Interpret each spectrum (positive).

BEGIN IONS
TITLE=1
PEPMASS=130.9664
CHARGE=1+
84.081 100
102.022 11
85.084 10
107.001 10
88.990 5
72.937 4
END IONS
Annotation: Probably not a sample metabolite as such: iron adduct ion, FeC2H5NO2+. This scan alone may not settle the call. Estimated probability 0.95. Elutes at 0.2 min.

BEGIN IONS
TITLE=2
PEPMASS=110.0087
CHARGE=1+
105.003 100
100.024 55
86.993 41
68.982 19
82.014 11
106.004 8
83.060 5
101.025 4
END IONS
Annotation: Probably not a sample metabolite as such: magnesium adduct ion, MgC3H4NO2+. Estimated probability 0.96. Elutes at 0.2 min.

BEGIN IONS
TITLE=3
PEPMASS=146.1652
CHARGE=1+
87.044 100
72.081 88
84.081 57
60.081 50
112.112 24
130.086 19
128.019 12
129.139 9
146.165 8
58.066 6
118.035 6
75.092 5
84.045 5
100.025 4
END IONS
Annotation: Ion formula C7H20N3+; adduct and structure open. Elutes at 0.2 min.

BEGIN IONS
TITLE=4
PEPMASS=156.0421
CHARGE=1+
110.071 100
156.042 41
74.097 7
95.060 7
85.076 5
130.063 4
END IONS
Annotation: Reads as inorganic or metal-containing ion. This scan alone may not settle the call. Estimated probability 0.78. Elutes at 0.2 min.

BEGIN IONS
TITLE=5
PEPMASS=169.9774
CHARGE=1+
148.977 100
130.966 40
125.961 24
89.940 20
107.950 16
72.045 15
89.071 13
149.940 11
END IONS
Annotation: Reads as inorganic or metal-containing ion. Estimated probability 0.80. Elutes at 0.1 min.

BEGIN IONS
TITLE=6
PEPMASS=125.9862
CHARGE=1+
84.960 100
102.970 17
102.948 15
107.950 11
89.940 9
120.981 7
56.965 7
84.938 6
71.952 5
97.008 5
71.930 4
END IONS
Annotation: Reads as inorganic or metal-containing ion. Estimated probability 0.80. Elutes at 0.1 min.

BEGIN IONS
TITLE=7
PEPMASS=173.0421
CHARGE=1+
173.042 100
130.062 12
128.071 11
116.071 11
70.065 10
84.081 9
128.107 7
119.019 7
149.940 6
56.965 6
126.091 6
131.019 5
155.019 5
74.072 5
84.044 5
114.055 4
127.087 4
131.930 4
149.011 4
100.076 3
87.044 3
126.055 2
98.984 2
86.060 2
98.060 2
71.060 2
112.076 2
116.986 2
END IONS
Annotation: Small ions: 87.044 C4H7O2+. Elutes at 0.3 min.

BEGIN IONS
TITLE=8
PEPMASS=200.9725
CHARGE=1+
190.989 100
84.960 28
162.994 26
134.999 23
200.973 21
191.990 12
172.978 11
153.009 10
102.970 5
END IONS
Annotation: Probably not a sample metabolite as such: magnesium adduct ion, MgC8H3NO2S+. Estimated probability 0.62. Elutes at 0.2 min.

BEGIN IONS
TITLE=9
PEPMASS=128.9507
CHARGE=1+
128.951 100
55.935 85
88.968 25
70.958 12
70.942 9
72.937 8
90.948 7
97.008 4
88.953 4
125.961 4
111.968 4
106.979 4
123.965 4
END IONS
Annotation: Reads as inorganic or metal-containing ion. Estimated probability 0.80. Elutes at 0.0 min.

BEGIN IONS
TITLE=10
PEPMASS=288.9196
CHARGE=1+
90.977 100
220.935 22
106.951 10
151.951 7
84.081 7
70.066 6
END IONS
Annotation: Reads as inorganic or metal-containing ion. Estimated probability 0.80. Elutes at 0.2 min.

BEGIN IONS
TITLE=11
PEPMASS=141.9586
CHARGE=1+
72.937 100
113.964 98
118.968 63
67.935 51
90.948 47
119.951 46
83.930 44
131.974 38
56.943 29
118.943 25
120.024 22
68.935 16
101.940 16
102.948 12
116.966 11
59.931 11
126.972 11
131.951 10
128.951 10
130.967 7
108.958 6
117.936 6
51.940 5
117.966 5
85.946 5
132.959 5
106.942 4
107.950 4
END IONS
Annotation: Reads as inorganic or metal-containing ion. Estimated probability 0.80. Elutes at 0.0 min.

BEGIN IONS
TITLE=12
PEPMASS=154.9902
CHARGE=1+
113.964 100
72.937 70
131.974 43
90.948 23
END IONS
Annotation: Reads as inorganic or metal-containing ion. Estimated probability 0.80. Elutes at 0.1 min.

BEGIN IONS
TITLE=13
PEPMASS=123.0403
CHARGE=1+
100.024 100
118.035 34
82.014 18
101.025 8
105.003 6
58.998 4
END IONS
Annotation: Probably not a sample metabolite as such: magnesium adduct ion, MgC4H7N2O+. Estimated probability 0.89. Elutes at 0.2 min.

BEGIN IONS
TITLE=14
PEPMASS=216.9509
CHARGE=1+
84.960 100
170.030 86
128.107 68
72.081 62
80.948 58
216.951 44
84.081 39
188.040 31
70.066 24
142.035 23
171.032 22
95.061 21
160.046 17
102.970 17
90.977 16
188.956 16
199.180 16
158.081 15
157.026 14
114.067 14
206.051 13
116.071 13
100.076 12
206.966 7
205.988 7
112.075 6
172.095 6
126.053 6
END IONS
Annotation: Mass differences fit CO to 188.956. Elutes at 0.3 min.

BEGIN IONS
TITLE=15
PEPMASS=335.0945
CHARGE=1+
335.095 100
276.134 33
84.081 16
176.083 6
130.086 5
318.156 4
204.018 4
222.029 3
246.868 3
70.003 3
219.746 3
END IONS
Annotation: Small ions: 130.086 C6H12NO2+, 84.081 C5H10N+. Often a marker: 84.081 (lysine or pipecolate immonium); isomers are possible. Elutes at 0.3 min.

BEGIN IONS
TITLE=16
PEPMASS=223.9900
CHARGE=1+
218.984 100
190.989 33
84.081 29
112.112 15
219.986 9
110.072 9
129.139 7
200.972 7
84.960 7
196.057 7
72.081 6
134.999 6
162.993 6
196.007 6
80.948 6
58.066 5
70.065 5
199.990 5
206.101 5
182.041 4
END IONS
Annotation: No confident match or formula. Elutes at 0.2 min.

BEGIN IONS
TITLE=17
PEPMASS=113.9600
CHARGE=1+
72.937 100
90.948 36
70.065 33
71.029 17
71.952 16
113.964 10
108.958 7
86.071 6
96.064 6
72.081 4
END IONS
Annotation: Reads as inorganic or metal-containing ion. Estimated probability 0.80. Elutes at 0.2 min.

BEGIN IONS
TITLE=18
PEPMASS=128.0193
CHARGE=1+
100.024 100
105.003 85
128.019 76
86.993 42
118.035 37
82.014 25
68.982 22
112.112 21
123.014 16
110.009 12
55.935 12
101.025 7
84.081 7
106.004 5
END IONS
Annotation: Probably not a sample metabolite as such: magnesium adduct ion, MgC3H6NO3+. Estimated probability 0.73. Elutes at 0.2 min.

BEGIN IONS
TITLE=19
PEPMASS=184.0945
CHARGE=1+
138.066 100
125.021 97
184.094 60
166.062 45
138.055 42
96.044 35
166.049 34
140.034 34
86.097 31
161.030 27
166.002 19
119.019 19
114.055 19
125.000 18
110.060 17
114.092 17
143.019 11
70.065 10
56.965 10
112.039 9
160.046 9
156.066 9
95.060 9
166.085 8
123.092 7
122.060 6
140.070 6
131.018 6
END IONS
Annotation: Tentative composition C7H15NNaO3+. Elutes at 0.3 min.

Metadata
Organism or sample type: Rattus norvegicus
Instrument: Q Exactive
Setting: site MI
Method: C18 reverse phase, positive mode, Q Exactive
Extract: 50% MeOH
Material: cecum
Dataset: CMI - SEED - Cecum Metabolomics
